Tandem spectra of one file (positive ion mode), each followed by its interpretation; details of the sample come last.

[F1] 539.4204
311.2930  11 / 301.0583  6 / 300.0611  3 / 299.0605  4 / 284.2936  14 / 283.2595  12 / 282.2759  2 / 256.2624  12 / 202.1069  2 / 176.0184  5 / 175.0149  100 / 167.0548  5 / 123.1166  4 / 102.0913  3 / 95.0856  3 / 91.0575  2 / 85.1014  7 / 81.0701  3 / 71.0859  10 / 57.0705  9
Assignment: By mass alone: 85.1014 C6H13+, 71.0859 C5H11+, 57.0705 C4H9+. Retention time: 8.0 min.

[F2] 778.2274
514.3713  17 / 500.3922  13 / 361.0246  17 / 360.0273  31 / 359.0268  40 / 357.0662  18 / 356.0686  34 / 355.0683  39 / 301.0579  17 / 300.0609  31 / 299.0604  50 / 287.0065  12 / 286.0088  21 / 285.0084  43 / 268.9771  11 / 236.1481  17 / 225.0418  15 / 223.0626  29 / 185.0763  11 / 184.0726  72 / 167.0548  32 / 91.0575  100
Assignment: Reads as siloxane background ion. Confidence 0.95. Retention time: 7.0 min.

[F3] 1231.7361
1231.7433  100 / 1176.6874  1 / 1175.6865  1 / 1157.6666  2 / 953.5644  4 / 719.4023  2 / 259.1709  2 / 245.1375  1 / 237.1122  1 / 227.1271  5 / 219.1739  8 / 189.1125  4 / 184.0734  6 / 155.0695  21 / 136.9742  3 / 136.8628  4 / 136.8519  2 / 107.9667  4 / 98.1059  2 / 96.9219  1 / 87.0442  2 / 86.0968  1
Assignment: By mass alone: 87.0442 C4H7O2+, 86.0968 C5H12N+. Retention time: 7.1 min.

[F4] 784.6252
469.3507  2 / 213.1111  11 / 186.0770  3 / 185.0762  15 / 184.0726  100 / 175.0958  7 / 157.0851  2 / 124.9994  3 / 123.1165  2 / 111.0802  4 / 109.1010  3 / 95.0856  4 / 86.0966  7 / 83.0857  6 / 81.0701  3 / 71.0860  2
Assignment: By mass alone: 86.0966 C5H12N+, 83.0857 C6H11+. Retention time: 7.9 min.

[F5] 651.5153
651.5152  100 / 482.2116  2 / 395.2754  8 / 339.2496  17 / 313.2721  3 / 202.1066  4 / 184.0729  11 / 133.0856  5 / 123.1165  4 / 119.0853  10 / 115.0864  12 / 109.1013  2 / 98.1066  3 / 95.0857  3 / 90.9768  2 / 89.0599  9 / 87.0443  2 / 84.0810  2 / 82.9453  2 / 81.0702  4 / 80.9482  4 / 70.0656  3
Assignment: By mass alone: 119.0853 C9H11+, 115.0864 C5H11N2O+, 109.1013 C8H13+, 95.0857 C7H11+, 89.0599 C4H9O2+, 87.0443 C4H7O2+, 84.0810 C5H10N+, 81.0702 C6H9+, 70.0656 C4H8N+. Often a marker: 89.0599 (polyethylene glycol unit), 70.0656 (proline immonium); isomers are possible. Retention time: 7.3 min.

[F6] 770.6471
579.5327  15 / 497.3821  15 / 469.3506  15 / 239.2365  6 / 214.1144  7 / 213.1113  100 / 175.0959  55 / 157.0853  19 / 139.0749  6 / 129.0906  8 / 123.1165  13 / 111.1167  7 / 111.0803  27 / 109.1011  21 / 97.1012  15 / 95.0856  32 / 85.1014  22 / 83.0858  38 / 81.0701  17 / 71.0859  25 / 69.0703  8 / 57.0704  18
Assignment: By mass alone: 111.1167 C8H15+, 109.1011 C8H13+, 97.1012 C7H13+, 95.0856 C7H11+, 85.1014 C6H13+, 83.0858 C6H11+, 81.0701 C6H9+, 71.0859 C5H11+, 69.0703 C5H9+, 57.0704 C4H9+. Retention time: 8.9 min.

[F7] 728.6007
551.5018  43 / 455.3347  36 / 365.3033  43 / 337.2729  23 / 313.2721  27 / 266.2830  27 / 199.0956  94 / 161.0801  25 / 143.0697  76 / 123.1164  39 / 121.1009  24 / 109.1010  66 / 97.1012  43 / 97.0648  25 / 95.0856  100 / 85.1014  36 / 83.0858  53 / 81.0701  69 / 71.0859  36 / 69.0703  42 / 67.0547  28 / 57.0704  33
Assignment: Tentative composition C42H82NO8+. Confidence 0.56. Retention time: 8.6 min.
Fragment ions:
  551.5018 C35H67O4+
  455.3347 C26H47O6+
  365.3033 C23H41O3+
  337.2729 C21H37O3+
  313.2721 C19H37O3+
  266.2830 C18H36N+
  199.0956 C10H15O4+
  161.0801 C7H13O4+
  143.0697 C7H11O3+
  109.1010 C8H13+
  97.1012 C7H13+
  97.0648 C6H9O+
  95.0856 C7H11+
  85.1014 C6H13+
  83.0858 C6H11+
  81.0701 C6H9+
  71.0859 C5H11+
  69.0703 C5H9+
  67.0547 C5H7+
  57.0704 C4H9+

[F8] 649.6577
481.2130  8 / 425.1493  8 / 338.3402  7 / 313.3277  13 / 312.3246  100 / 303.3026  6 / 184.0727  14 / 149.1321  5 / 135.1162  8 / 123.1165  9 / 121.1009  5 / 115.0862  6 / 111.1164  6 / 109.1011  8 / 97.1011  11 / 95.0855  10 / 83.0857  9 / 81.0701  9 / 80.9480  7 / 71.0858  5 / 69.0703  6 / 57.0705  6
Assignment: By mass alone: 149.1321 C11H17+, 135.1162 C10H15+, 115.0862 C5H11N2O+, 111.1164 C8H15+, 109.1011 C8H13+, 97.1011 C7H13+, 95.0855 C7H11+, 83.0857 C6H11+, 81.0701 C6H9+, 71.0858 C5H11+, 69.0703 C5H9+, 57.0705 C4H9+. Candidate ion formulas, none certain: C42H85N2O2+ (72% of fragment height). Retention time: 7.0 min.

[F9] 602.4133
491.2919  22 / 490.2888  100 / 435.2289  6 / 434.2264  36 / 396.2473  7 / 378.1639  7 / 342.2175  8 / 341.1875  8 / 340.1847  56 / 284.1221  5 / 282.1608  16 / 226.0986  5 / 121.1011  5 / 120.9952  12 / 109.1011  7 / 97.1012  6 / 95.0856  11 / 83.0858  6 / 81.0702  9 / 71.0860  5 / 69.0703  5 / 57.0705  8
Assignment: By mass alone: 109.1011 C8H13+, 97.1012 C7H13+, 95.0856 C7H11+, 83.0858 C6H11+, 81.0702 C6H9+, 57.0705 C4H9+. Candidate ion formulas, none certain: C34H56N3O6+ (85% of fragment height). Retention time: 8.2 min.

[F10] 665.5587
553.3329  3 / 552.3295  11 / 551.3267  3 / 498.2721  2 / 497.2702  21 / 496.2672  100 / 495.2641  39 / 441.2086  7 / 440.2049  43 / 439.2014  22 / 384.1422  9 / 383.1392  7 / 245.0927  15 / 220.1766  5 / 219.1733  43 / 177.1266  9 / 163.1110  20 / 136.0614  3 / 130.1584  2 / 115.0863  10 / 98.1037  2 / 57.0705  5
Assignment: By mass alone: 115.0863 C5H11N2O+, 57.0705 C4H9+. Retention time: 8.4 min.

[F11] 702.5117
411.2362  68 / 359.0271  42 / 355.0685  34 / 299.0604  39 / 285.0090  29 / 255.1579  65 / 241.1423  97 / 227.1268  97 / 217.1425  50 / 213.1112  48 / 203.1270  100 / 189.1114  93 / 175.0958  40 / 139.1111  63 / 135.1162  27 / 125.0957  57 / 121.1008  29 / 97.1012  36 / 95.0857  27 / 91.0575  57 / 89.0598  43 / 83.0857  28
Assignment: By mass alone: 135.1162 C10H15+, 97.1012 C7H13+, 95.0857 C7H11+, 89.0598 C4H9O2+, 83.0857 C6H11+. Often a marker: 89.0598 (polyethylene glycol unit); isomers are possible. Retention time: 6.4 min.

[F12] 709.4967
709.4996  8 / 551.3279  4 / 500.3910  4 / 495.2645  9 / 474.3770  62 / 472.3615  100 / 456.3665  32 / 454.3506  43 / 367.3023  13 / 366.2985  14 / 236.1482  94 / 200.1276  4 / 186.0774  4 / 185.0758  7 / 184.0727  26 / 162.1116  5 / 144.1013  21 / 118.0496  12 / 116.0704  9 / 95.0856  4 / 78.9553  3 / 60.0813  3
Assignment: By mass alone: 118.0496 C4H8NO3+, 116.0704 C5H10NO2+. Retention time: 8.0 min.

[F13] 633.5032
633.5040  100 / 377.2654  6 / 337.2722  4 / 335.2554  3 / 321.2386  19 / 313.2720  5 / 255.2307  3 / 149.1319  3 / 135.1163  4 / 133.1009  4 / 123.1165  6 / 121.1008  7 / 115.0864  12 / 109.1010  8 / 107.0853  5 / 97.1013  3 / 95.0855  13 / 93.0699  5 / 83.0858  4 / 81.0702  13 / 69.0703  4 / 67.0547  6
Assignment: By mass alone: 149.1319 C11H17+, 135.1163 C10H15+, 133.1009 C10H13+, 115.0864 C5H11N2O+, 109.1010 C8H13+, 107.0853 C8H11+, 97.1013 C7H13+, 95.0855 C7H11+, 93.0699 C7H9+, 83.0858 C6H11+, 81.0702 C6H9+, 69.0703 C5H9+, 67.0547 C5H7+. Candidate ion formulas, none certain: C34H69N2O8+ (100% of fragment height). Retention time: 8.0 min.

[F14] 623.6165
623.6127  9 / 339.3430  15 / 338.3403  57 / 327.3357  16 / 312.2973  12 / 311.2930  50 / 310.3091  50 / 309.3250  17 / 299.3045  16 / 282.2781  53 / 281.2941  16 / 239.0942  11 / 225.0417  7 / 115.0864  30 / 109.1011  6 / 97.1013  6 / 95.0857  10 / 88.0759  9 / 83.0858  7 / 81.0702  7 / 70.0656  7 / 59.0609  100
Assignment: By mass alone: 115.0864 C5H11N2O+, 109.1011 C8H13+, 97.1013 C7H13+, 95.0857 C7H11+, 88.0759 C4H10NO+, 83.0858 C6H11+, 81.0702 C6H9+, 70.0656 C4H8N+, 59.0609 C2H7N2+. Retention time: 8.9 min.

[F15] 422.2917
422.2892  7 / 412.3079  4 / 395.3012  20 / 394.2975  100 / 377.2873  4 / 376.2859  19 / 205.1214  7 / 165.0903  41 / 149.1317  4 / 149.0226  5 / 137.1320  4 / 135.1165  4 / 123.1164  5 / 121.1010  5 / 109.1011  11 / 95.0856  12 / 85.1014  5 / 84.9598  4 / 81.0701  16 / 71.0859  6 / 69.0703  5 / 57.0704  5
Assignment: Neutral losses: CO to 394.2975. Candidate ion formulas, none certain: C21H44NO5S+ (87% of fragment height). The first would be C21H43NO5S as [M+H]+. Assuming C21H44NO5S+: assigned ions: 394.2975 C20H44NO4S+, 376.2859 C20H42NO3S+, 205.1214 C13H17O2+, 165.0903 C10H13O2+, 149.1317 C11H17+, 109.1011 C8H13+, 95.0856 C7H11+, 85.1014 C6H13+, 81.0701 C6H9+, 71.0859 C5H11+, 69.0703 C5H9+, 57.0704 C4H9+. Retention time: 7.0 min.

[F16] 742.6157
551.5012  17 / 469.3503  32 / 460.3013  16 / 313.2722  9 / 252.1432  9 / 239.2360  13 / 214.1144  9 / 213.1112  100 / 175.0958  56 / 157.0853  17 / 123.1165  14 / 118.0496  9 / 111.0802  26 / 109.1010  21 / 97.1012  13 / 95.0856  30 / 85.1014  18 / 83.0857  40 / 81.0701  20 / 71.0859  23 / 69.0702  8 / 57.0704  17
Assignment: C43H84NO8+; most likely C43H80O8 as [M+NH4]+. No structure assigned. Class: Glycerolipids. Confidence 0.96. Retention time: 8.6 min.
Fragment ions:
  551.5012 C35H67O4+
  469.3503 C27H49O6+
  313.2722 C19H37O3+
  252.1432 C10H22NO6+
  239.2360 C16H31O+
  213.1112 C11H17O4+
  175.0958 C8H15O4+
  157.0853 C8H13O3+
  111.0802 C7H11O+
  109.1010 C8H13+
  97.1012 C7H13+
  95.0856 C7H11+
  85.1014 C6H13+
  83.0857 C6H11+
  81.0701 C6H9+
  71.0859 C5H11+
  69.0702 C5H9+
  57.0704 C4H9+

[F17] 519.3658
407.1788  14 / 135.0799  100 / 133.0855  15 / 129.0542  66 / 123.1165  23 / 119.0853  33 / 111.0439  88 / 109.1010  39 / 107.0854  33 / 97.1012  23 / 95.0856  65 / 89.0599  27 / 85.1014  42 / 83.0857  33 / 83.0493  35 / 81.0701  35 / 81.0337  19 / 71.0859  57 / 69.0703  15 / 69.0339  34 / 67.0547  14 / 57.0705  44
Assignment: Tentative composition C31H51O6+. Confidence 0.66. Retention time: 6.9 min.
Fragment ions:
  135.0799 C9H11O+
  129.0542 C6H9O3+
  119.0853 C9H11+
  111.0439 C6H7O2+
  109.1010 C8H13+
  107.0854 C8H11+
  97.1012 C7H13+
  95.0856 C7H11+
  85.1014 C6H13+
  83.0857 C6H11+
  83.0493 C5H7O+
  81.0701 C6H9+
  81.0337 C5H5O+
  71.0859 C5H11+
  69.0703 C5H9+
  69.0339 C4H5O+
  67.0547 C5H7+
  57.0705 C4H9+

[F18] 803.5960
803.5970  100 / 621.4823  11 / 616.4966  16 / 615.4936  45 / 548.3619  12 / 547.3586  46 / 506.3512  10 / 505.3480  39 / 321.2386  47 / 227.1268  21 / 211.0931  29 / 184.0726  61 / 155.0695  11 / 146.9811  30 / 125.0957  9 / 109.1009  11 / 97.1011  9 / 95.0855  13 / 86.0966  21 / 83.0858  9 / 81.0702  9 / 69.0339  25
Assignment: By mass alone: 109.1009 C8H13+, 97.1011 C7H13+, 95.0855 C7H11+, 86.0966 C5H12N+, 83.0858 C6H11+, 81.0702 C6H9+, 69.0339 C4H5O+. Retention time: 7.9 min.

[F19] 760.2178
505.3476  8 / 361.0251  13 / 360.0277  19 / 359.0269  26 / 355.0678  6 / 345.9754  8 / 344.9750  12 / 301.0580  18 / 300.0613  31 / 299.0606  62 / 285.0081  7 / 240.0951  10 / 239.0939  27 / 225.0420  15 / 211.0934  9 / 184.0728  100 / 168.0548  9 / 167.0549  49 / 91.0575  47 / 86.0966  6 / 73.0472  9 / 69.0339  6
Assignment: Reads as siloxane background ion. Confidence 0.95. Retention time: 8.8 min.

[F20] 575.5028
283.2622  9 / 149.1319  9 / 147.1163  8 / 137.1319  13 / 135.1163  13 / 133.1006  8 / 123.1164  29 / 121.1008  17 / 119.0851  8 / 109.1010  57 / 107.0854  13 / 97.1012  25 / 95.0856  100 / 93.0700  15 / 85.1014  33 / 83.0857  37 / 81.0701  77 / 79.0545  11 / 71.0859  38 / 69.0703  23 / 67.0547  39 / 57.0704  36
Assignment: C37H67O4+; most likely C37H68O5 as [M+H-H2O]+. No structure assigned. Class: Glycerolipids. Confidence 0.89. Retention time: 8.6 min.
Fragment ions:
  283.2622 C18H35O2+
  149.1319 C11H17+
  147.1163 C11H15+
  137.1319 C10H17+
  135.1163 C10H15+
  133.1006 C10H13+
  119.0851 C9H11+
  109.1010 C8H13+
  107.0854 C8H11+
  97.1012 C7H13+
  95.0856 C7H11+
  93.0700 C7H9+
  85.1014 C6H13+
  83.0857 C6H11+
  81.0701 C6H9+
  79.0545 C6H7+
  71.0859 C5H11+
  69.0703 C5H9+
  67.0547 C5H7+
  57.0704 C4H9+

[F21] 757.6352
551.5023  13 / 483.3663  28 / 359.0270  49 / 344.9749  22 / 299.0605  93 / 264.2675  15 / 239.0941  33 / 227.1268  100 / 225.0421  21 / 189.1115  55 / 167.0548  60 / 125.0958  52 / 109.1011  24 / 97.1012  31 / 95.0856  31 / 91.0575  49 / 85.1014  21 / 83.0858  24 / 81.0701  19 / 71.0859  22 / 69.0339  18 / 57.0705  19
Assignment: Reads as siloxane background ion. Confidence 0.95. Retention time: 8.8 min.

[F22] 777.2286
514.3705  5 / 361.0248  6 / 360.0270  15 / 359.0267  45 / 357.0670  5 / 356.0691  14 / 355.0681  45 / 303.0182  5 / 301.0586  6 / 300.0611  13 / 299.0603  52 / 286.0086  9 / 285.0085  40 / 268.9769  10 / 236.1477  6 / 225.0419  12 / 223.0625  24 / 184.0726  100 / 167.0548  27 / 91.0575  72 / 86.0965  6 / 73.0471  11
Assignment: Reads as siloxane background ion. Confidence 0.95. Retention time: 7.0 min.

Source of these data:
Species: Mus musculus
Instrument: Q Exactive Plus
Strain: Neuro-2a
Treatment: imidacloprid
Material: cells
Study: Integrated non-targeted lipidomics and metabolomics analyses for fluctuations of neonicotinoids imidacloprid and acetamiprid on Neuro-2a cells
